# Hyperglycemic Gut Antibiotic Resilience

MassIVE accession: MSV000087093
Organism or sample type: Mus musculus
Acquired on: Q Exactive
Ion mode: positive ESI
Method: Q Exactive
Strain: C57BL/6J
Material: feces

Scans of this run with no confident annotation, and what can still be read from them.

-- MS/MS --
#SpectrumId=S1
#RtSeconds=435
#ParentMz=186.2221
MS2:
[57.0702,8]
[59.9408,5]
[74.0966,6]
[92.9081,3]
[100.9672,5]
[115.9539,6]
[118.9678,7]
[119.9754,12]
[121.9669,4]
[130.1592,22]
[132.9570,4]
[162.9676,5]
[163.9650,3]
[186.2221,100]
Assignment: Composition C12H28N+; not identified further.

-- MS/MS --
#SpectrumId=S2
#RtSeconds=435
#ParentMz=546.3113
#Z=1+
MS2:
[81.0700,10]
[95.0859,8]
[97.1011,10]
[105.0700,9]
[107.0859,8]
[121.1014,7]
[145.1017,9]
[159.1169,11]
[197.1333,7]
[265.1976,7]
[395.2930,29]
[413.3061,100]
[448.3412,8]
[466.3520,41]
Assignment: Composition C27H48NO8S+; not identified further.

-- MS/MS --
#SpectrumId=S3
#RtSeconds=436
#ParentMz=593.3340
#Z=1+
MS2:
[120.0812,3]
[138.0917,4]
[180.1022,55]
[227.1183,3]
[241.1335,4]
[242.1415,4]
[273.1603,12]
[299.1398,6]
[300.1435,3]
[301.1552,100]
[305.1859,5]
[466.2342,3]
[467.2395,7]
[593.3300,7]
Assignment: C33H45N4O6+; most likely C33H44N4O6 as [M+H]+. No structure assigned. Likely class: Tetrapyrroles and derivatives. (p = 0.86).
Possible structures for C33H44N4O6 [M+H]+ (probability): Urobilinogen, CCC1=C(C)C(Cc2[nH]c(Cc3[nH]c(CC4NC(=O)C(C)=C4CC)c(C)c3CCC(=O)O)c(CCC(=O)O)c2C)NC1=O (30%); something else (70%)
Peak assignments: 593.3300 = C33H45N4O6+ (precursor); 305.1859 = C17H25N2O3+; 301.1552 = C17H21N2O3+; 299.1398 = C17H19N2O3+; 273.1603 = C16H21N2O2+; 180.1022 = C10H14NO2+

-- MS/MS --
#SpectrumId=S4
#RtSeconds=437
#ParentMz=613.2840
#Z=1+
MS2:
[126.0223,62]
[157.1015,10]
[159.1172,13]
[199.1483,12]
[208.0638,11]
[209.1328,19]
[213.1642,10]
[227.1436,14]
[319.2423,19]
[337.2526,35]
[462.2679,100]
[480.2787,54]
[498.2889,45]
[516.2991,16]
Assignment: Tentatively 3-Sulfocholyltaurine, CC(CCC(=O)NCCS(=O)(=O)O)C1CCC2C3C(O)CC4CC(OS(=O)(=O)O)CCC4(C)C3CC(O)C12C or a related isomer (C26H45NO10S2, [M+NH4]+). Likely class: Steroids and steroid derivatives. (p = 0.52).
Possible structures for C26H45NO10S2 [M+NH4]+ (probability): 3-Sulfocholyltaurine, CC(CCC(=O)NCCS(=O)(=O)O)C1CCC2C3C(O)CC4CC(OS(=O)(=O)O)CCC4(C)C3CC(O)C12C (26%); CC(CCC(=O)NCCS(=O)(=O)O)C1CCC2C3C(OS(=O)(=O)O)CC4CC(O)CCC4(C)C3CC(O)C12C (16%); something else (58%)
Peak assignments: 516.2991 = C26H46NO7S+ (loss of H3NO3S); 480.2787 = C22H42NO10+; 462.2679 = C22H40NO9+; 227.1436 = C16H19O+; 213.1642 = C16H21+; 208.0638 = C7H14NO4S+; 199.1483 = C15H19+; 159.1172 = C12H15+; 157.1015 = C12H13+; 126.0223 = C2H8NO3S+

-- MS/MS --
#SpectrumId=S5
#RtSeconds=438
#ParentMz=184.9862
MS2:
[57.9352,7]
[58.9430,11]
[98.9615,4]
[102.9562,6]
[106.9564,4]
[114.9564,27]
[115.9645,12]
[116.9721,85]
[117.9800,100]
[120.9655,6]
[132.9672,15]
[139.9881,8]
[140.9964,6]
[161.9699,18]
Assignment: Reads as inorganic or metal-containing ion. (p = 0.80)

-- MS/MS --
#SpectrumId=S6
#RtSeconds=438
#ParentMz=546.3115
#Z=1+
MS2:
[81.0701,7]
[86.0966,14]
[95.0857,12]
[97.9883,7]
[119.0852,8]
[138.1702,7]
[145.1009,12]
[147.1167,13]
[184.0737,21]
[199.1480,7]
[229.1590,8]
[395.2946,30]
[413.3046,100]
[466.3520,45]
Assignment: Composition C27H48NO8S+; not identified further.

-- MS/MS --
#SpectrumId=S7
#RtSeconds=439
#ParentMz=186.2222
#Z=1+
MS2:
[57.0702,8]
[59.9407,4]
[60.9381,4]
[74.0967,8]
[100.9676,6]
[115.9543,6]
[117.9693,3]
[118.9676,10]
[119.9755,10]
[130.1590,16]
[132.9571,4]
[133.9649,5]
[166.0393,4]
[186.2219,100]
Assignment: Composition C12H28N+; not identified further.

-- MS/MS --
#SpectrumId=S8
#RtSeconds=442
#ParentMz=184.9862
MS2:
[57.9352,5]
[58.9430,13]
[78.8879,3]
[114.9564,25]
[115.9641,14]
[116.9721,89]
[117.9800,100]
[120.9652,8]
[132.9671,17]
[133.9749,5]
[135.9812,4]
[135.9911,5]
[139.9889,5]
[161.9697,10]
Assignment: Reads as inorganic or metal-containing ion. (p = 0.80)

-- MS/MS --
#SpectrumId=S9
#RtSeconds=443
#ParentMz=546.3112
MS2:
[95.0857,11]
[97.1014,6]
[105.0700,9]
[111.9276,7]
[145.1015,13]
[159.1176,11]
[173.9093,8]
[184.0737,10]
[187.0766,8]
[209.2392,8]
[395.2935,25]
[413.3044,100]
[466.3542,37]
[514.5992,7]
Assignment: Composition C27H48NO8S+; not identified further.

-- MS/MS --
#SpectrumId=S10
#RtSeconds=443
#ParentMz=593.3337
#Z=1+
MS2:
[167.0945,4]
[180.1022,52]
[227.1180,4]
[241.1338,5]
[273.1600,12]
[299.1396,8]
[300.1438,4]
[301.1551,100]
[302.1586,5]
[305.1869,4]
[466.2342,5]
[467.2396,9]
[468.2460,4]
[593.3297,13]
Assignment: C33H45N4O6+; most likely C33H44N4O6 as [M+H]+. No structure assigned. Likely class: Tetrapyrroles and derivatives. (p = 0.86).
Possible structures for C33H44N4O6 [M+H]+ (probability): Urobilinogen, CCC1=C(C)C(Cc2[nH]c(Cc3[nH]c(CC4NC(=O)C(C)=C4CC)c(C)c3CCC(=O)O)c(CCC(=O)O)c2C)NC1=O (30%); something else (70%)
Peak assignments: 593.3297 = C33H45N4O6+ (precursor); 466.2342 = C26H32N3O5+; 305.1869 = C17H25N2O3+; 301.1551 = C17H21N2O3+; 300.1438 = C14H22NO6+; 299.1396 = C17H19N2O3+; 273.1600 = C16H21N2O2+; 241.1338 = C15H17N2O+; 180.1022 = C10H14NO2+

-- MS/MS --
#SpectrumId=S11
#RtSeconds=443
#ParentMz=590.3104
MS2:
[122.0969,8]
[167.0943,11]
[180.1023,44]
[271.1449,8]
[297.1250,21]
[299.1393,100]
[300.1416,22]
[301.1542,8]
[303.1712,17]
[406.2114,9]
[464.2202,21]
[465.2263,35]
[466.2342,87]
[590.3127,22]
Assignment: By mass alone: 122.0969 C8H12N+.

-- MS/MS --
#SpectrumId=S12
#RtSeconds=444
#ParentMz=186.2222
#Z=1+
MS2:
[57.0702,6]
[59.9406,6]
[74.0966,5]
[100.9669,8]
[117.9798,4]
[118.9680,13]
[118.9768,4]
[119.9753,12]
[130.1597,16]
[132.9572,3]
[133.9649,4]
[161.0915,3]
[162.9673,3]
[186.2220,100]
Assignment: Composition C12H28N+; not identified further.

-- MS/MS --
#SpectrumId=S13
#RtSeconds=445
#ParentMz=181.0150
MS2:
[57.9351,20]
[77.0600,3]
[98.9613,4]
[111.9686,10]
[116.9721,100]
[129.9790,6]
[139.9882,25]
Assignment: Reads as inorganic or metal-containing ion. (p = 0.80)

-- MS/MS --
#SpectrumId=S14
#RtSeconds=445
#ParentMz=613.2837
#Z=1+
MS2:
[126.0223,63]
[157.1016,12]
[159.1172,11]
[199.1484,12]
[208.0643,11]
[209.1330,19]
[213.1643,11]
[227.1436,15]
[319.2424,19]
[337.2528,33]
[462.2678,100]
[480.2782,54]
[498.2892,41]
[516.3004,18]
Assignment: Tentatively 3-Sulfocholyltaurine, CC(CCC(=O)NCCS(=O)(=O)O)C1CCC2C3C(O)CC4CC(OS(=O)(=O)O)CCC4(C)C3CC(O)C12C or a related isomer (C26H45NO10S2, [M+NH4]+). Likely class: Steroids and steroid derivatives. (p = 0.52).
Possible structures for C26H45NO10S2 [M+NH4]+ (probability): 3-Sulfocholyltaurine, CC(CCC(=O)NCCS(=O)(=O)O)C1CCC2C3C(O)CC4CC(OS(=O)(=O)O)CCC4(C)C3CC(O)C12C (26%); CC(CCC(=O)NCCS(=O)(=O)O)C1CCC2C3C(OS(=O)(=O)O)CC4CC(O)CCC4(C)C3CC(O)C12C (16%); something else (58%)
Peak assignments: 516.3004 = C26H46NO7S+ (loss of H3NO3S); 462.2678 = C22H40NO9+; 227.1436 = C16H19O+; 213.1643 = C16H21+; 208.0643 = C7H14NO4S+; 199.1484 = C15H19+; 159.1172 = C12H15+; 157.1016 = C12H13+; 126.0223 = C2H8NO3S+

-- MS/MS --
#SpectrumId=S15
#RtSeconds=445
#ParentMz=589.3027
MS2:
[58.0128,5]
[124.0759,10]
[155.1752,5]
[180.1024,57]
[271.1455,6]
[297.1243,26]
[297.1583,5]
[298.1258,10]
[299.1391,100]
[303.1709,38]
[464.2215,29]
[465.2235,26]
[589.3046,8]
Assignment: Tentatively C=CC1=C(C)C(Cc2[nH]c(Cc3[nH]c(C=C4NC(=O)C(C)=C4CC)c(C)c3CCC(=O)O)c(CCC(=O)O)c2C)NC1=O or a related isomer (C33H40N4O6, [M+H]+). Likely class: Tetrapyrroles and derivatives. (p = 0.51).
Peak assignments: 589.3046 = C33H41N4O6+ (precursor); 303.1709 = C17H23N2O3+; 299.1391 = C17H19N2O3+; 297.1243 = C17H17N2O3+; 271.1455 = C16H19N2O2+; 180.1024 = C10H14NO2+; 124.0759 = C7H10NO+

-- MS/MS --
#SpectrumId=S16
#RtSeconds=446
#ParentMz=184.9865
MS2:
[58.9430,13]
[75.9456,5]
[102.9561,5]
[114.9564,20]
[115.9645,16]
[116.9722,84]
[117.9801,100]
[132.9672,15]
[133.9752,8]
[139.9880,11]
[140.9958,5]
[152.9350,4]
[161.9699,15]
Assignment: Reads as inorganic or metal-containing ion. (p = 0.80)

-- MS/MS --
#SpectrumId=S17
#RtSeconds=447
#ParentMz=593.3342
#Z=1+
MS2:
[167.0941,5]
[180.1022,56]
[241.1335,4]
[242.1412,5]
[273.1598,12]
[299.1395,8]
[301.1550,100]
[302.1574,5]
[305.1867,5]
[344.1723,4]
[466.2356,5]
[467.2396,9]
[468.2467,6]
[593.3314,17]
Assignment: C33H45N4O6+; most likely C33H44N4O6 as [M+H]+. No structure assigned. (p = 0.86).
Possible structures for C33H44N4O6 [M+H]+ (probability): Urobilinogen, CCC1=C(C)C(Cc2[nH]c(Cc3[nH]c(CC4NC(=O)C(C)=C4CC)c(C)c3CCC(=O)O)c(CCC(=O)O)c2C)NC1=O (30%); something else (70%)
Peak assignments: 593.3314 = C33H45N4O6+ (precursor); 466.2356 = C26H32N3O5+; 305.1867 = C17H25N2O3+; 301.1550 = C17H21N2O3+; 299.1395 = C17H19N2O3+; 273.1598 = C16H21N2O2+; 241.1335 = C15H17N2O+; 180.1022 = C10H14NO2+

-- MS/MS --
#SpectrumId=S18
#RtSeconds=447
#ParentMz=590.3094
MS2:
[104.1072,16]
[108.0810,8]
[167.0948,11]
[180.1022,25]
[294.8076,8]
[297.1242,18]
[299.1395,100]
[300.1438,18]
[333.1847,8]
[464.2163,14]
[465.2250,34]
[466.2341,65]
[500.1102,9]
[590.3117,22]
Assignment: Best ion formula, uncertain: C33H41N4O6+. The selected precursor is its M+1 isotope peak. (p = 0.71)

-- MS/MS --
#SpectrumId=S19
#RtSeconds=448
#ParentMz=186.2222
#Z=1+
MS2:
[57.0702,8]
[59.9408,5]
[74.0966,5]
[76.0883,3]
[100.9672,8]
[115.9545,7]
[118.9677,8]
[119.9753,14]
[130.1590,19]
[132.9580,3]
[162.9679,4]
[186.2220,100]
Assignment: Composition C12H28N+; not identified further.

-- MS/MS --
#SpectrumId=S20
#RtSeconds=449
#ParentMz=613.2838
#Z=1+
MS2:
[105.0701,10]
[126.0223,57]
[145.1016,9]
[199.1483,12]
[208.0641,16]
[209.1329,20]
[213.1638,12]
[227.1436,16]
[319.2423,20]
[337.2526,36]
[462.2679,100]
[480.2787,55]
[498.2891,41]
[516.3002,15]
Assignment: Tentatively 3-Sulfocholyltaurine, CC(CCC(=O)NCCS(=O)(=O)O)C1CCC2C3C(O)CC4CC(OS(=O)(=O)O)CCC4(C)C3CC(O)C12C or a related isomer (C26H45NO10S2, [M+NH4]+). (p = 0.52).
Possible structures for C26H45NO10S2 [M+NH4]+ (probability): 3-Sulfocholyltaurine, CC(CCC(=O)NCCS(=O)(=O)O)C1CCC2C3C(O)CC4CC(OS(=O)(=O)O)CCC4(C)C3CC(O)C12C (26%); CC(CCC(=O)NCCS(=O)(=O)O)C1CCC2C3C(OS(=O)(=O)O)CC4CC(O)CCC4(C)C3CC(O)C12C (16%); something else (58%)
Peak assignments: 516.3002 = C26H46NO7S+ (loss of H3NO3S); 480.2787 = C22H42NO10+; 462.2679 = C22H40NO9+; 227.1436 = C16H19O+; 213.1638 = C16H21+; 208.0641 = C7H14NO4S+; 199.1483 = C15H19+; 145.1016 = C11H13+; 126.0223 = C2H8NO3S+; 105.0701 = C8H9+

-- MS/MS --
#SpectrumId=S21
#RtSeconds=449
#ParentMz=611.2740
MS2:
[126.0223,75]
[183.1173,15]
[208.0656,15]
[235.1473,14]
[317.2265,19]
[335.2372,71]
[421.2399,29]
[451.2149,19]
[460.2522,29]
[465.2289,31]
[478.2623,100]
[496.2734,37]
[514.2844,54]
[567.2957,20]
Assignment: Unknown.

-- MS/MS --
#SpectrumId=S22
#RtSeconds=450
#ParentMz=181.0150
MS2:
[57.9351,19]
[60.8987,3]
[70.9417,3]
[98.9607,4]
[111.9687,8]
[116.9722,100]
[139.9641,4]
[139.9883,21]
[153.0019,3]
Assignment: Reads as inorganic or metal-containing ion. (p = 0.80)

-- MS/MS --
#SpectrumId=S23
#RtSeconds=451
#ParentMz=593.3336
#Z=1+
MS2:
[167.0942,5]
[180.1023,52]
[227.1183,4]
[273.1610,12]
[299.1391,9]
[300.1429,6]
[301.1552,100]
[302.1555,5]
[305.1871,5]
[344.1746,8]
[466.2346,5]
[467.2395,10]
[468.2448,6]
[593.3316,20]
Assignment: C33H45N4O6+; most likely C33H44N4O6 as [M+H]+. No structure assigned. (p = 0.85).
Possible structures for C33H44N4O6 [M+H]+ (probability): Urobilinogen, CCC1=C(C)C(Cc2[nH]c(Cc3[nH]c(CC4NC(=O)C(C)=C4CC)c(C)c3CCC(=O)O)c(CCC(=O)O)c2C)NC1=O (30%); something else (70%)
Peak assignments: 593.3316 = C33H45N4O6+ (precursor); 467.2395 = C26H33N3O5+•; 466.2346 = C26H32N3O5+; 344.1746 = C22H22N3O+; 305.1871 = C17H25N2O3+; 301.1552 = C17H21N2O3+; 299.1391 = C17H19N2O3+; 273.1610 = C16H21N2O2+; 227.1183 = C14H15N2O+; 180.1023 = C10H14NO2+

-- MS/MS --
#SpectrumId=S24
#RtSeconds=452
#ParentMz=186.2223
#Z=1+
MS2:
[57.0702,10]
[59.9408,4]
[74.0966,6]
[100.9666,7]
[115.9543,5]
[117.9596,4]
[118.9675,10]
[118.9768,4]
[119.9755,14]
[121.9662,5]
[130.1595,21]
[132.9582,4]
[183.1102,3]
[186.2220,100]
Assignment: Composition C12H28N+; not identified further.

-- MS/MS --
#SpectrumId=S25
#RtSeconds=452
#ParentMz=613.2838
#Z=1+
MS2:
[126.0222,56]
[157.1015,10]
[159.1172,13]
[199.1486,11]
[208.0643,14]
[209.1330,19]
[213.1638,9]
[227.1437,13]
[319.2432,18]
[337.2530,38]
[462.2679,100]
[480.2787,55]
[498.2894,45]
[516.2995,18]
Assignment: Tentatively 3-Sulfocholyltaurine, CC(CCC(=O)NCCS(=O)(=O)O)C1CCC2C3C(O)CC4CC(OS(=O)(=O)O)CCC4(C)C3CC(O)C12C or a related isomer (C26H45NO10S2, [M+NH4]+). (p = 0.52).
Possible structures for C26H45NO10S2 [M+NH4]+ (probability): 3-Sulfocholyltaurine, CC(CCC(=O)NCCS(=O)(=O)O)C1CCC2C3C(O)CC4CC(OS(=O)(=O)O)CCC4(C)C3CC(O)C12C (26%); CC(CCC(=O)NCCS(=O)(=O)O)C1CCC2C3C(OS(=O)(=O)O)CC4CC(O)CCC4(C)C3CC(O)C12C (16%); something else (58%)
Peak assignments: 516.2995 = C26H46NO7S+ (loss of H3NO3S); 480.2787 = C22H42NO10+; 462.2679 = C22H40NO9+; 227.1437 = C16H19O+; 213.1638 = C16H21+; 208.0643 = C7H14NO4S+; 199.1486 = C15H19+; 159.1172 = C12H15+; 157.1015 = C12H13+; 126.0222 = C2H8NO3S+

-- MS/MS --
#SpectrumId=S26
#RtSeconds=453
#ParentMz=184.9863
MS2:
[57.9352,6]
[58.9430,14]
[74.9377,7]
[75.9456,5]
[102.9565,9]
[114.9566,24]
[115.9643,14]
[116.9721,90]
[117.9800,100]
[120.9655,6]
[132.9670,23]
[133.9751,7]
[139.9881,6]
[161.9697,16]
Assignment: Reads as inorganic or metal-containing ion. (p = 0.80)

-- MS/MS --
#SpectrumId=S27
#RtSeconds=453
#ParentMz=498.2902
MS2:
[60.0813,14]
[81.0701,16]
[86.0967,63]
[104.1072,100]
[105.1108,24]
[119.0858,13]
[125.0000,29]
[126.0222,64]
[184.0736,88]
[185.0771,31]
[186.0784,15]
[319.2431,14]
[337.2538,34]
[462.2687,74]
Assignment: Neutral losses: 2 H2O to 462.2687. By mass alone: 119.0858 C9H11+, 104.1072 C5H14NO+, 86.0967 C5H12N+, 81.0701 C6H9+, 60.0813 C3H10N+. Often a marker: 104.1072 (choline); isomers are possible.

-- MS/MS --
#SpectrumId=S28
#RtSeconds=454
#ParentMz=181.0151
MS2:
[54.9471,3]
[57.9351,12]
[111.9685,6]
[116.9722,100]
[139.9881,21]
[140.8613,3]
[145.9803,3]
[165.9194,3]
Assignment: Reads as inorganic or metal-containing ion. (p = 0.80)

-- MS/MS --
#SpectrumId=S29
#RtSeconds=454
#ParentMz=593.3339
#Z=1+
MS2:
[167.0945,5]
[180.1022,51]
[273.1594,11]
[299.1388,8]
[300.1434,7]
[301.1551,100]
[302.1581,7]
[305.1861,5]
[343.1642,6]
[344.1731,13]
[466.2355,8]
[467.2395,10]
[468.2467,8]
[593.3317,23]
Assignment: C33H45N4O6+; most likely C33H44N4O6 as [M+H]+. No structure assigned. Likely class: Tetrapyrroles and derivatives. (p = 0.84).
Possible structures for C33H44N4O6 [M+H]+ (probability): Urobilinogen, CCC1=C(C)C(Cc2[nH]c(Cc3[nH]c(CC4NC(=O)C(C)=C4CC)c(C)c3CCC(=O)O)c(CCC(=O)O)c2C)NC1=O (30%); something else (70%)
Peak assignments: 593.3317 = C33H45N4O6+ (precursor); 466.2355 = C26H32N3O5+; 344.1731 = C19H24N2O4+•; 343.1642 = C19H23N2O4+; 305.1861 = C17H25N2O3+; 301.1551 = C17H21N2O3+; 299.1388 = C17H19N2O3+; 273.1594 = C16H21N2O2+; 180.1022 = C10H14NO2+
